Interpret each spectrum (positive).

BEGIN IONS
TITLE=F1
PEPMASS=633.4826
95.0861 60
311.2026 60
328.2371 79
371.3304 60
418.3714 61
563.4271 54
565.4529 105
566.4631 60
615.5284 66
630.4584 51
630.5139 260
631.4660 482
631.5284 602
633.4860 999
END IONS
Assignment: Low-mass fragments fit 95.0861 C7H11+. tR 14.2 min.

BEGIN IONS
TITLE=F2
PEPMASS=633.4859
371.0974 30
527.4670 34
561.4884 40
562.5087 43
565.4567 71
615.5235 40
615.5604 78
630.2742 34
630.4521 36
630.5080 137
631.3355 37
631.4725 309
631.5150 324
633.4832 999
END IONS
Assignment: Unknown. tR 14.2 min.

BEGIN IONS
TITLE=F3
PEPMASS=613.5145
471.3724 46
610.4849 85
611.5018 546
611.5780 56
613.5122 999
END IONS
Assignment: Tentative composition C38H70NaO4+. tR 14.2 min.

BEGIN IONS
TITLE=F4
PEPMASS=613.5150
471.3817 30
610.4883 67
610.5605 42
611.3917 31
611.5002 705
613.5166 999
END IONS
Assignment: Tentative composition C40H69O4+. A better scan would help confirm this. tR 14.3 min.

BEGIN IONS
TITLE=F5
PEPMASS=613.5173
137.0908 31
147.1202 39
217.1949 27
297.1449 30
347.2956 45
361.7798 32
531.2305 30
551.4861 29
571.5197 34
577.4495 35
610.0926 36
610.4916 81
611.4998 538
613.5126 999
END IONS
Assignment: Tentative composition C40H69O4+. A better scan would help confirm this. tR 14.3 min.

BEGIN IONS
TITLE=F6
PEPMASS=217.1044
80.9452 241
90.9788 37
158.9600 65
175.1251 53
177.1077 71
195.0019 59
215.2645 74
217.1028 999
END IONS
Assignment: Reads as inorganic or metal-containing ion. A better scan would help confirm this. tR 14.3 min.

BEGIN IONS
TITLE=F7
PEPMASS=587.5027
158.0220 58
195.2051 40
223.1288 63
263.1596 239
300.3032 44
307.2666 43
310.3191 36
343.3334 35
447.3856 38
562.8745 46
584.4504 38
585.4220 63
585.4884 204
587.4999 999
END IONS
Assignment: Tentative composition C38H67O4+. A better scan would help confirm this. tR 14.3 min.

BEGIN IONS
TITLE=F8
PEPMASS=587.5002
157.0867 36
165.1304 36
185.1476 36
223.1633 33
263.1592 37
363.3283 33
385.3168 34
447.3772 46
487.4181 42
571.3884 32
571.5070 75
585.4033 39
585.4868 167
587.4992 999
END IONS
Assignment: Tentative composition C38H67O4+. A better scan would help confirm this. tR 14.3 min.

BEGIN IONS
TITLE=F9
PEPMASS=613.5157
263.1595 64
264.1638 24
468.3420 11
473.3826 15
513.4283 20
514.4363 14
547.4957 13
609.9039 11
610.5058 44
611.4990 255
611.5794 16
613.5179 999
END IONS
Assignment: Tentative composition C40H69O4+. A better scan would help confirm this. tR 14.4 min.

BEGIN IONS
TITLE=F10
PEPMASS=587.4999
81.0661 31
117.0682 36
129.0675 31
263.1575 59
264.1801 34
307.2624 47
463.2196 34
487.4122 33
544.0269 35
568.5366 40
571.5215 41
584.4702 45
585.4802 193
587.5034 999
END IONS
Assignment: Tentative composition C38H67O4+. A better scan would help confirm this. tR 14.4 min.

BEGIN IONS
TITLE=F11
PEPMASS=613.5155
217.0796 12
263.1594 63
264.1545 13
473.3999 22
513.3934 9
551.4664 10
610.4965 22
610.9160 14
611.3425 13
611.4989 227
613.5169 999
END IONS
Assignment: Tentative composition C40H69O4+. A better scan would help confirm this. tR 14.4 min.

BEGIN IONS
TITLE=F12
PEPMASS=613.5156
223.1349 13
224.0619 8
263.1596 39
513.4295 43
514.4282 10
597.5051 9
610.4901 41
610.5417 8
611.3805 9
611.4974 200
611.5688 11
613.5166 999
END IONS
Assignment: Tentative composition C40H69O4+. A better scan would help confirm this. tR 14.4 min.

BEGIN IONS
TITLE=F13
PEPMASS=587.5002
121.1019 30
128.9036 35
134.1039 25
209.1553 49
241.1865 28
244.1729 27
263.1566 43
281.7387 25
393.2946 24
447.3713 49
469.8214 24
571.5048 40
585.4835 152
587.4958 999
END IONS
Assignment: Unassigned. tR 14.4 min.

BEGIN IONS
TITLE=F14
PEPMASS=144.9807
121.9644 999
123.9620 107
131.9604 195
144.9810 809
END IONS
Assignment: Reads as inorganic or metal-containing ion. tR 14.4 min.

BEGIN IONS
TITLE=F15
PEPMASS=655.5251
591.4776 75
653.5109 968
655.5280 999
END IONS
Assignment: Tentative composition C40H72NaO5+. A better scan would help confirm this. tR 14.4 min.

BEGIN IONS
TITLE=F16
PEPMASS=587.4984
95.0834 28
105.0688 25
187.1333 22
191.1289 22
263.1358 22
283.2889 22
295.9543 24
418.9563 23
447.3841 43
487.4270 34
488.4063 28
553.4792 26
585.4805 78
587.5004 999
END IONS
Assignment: Low-mass fragments fit 105.0688 C8H9+. tR 14.5 min.

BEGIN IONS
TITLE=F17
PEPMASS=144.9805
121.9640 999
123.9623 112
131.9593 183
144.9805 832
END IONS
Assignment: Reads as inorganic or metal-containing ion. tR 14.5 min.

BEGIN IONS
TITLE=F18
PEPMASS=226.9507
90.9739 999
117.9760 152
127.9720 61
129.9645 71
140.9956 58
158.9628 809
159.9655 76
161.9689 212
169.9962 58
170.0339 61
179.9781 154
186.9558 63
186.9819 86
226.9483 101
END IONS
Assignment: Reads as inorganic or metal-containing ion. tR 14.5 min.

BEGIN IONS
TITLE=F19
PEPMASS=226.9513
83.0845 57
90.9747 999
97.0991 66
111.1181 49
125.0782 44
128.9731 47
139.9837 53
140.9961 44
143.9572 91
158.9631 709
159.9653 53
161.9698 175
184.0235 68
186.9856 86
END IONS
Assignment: Reads as inorganic or metal-containing ion. tR 14.5 min.

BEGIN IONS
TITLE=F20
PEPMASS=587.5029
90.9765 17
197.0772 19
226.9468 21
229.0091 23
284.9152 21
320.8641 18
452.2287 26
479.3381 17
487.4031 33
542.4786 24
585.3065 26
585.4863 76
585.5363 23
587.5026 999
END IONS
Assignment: Tentative composition C38H67O4+. A better scan would help confirm this. tR 14.5 min.

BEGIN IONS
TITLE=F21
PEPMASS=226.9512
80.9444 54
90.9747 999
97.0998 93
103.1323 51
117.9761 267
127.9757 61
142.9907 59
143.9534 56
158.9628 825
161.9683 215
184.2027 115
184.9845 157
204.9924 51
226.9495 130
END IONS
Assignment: Reads as inorganic or metal-containing ion. tR 14.5 min.

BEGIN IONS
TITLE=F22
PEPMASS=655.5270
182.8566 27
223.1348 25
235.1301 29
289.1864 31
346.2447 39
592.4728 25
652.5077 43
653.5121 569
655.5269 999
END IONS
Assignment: Tentative composition C40H72NaO5+. A better scan would help confirm this. tR 14.5 min.

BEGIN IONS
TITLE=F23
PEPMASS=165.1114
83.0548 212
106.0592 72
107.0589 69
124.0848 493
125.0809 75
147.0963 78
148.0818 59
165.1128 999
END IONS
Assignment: Tentative composition C7H17O4+. A better scan would help confirm this. tR 14.5 min.

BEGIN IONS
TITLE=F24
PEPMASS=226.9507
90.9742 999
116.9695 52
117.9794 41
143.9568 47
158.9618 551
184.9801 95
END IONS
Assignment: Reads as inorganic or metal-containing ion. tR 14.6 min.

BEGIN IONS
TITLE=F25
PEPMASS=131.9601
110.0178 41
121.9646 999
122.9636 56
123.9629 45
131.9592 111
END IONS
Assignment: Reads as inorganic or metal-containing ion. A better scan would help confirm this. tR 14.6 min.

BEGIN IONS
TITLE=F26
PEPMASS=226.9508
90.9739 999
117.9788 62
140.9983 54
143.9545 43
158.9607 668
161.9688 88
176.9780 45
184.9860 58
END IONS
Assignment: Reads as inorganic or metal-containing ion. tR 14.6 min.

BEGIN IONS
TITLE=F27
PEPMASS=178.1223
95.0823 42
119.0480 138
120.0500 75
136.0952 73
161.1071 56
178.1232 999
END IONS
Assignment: Tentative composition C11H16NO+. tR 14.6 min.

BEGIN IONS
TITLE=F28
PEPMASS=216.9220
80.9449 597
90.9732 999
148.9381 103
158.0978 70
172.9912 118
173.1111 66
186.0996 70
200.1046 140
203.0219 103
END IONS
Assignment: Reads as salt cluster ion (C2H2O4ClNa4+). tR 14.6 min.

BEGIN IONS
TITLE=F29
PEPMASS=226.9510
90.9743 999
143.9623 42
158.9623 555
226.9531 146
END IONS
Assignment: Reads as inorganic or metal-containing ion. tR 14.6 min.

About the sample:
Organism or sample type: Mus musculus
Instrument: maXis
This injection: time: 11 months; extract: ethanol-water (9:1); method: reverse phase C18, ESI positive, maXis Impact HD; strain: C57Bl/6; health: NASH, HCC, no IgA; genotype: Iga knockout; material: feces; antibiotics: none; treatment: high-fat diet
Study: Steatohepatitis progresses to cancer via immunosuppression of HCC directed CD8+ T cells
